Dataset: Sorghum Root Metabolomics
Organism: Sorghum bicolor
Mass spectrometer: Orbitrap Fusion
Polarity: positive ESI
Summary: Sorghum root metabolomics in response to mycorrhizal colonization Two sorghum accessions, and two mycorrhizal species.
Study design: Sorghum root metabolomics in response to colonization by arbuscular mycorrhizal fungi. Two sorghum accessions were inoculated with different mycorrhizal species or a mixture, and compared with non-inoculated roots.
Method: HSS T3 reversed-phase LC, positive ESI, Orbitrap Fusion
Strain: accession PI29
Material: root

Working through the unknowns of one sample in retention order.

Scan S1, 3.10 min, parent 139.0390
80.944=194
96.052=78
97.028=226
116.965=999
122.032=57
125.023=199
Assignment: The ion is C7H7O3+. This scan alone may not settle the call. Some main peaks are unassigned, so the spectrum may be mixed.

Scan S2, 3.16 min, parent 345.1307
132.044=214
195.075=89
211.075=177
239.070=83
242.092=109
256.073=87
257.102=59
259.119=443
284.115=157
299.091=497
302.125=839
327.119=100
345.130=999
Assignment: Probably not a sample metabolite as such: calcium adduct ion, CaC11H26N2O6Na+. Confidence 0.56.

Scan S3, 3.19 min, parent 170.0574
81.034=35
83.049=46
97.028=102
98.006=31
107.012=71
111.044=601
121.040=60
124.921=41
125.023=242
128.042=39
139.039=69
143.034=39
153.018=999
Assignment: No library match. Formula candidates: C4H13NO4P+ 0.09. Low-mass fragments fit 139.039 C7H7O3+, 125.023 C6H5O3+, 111.044 C6H7O2+, 97.028 C5H5O2+.
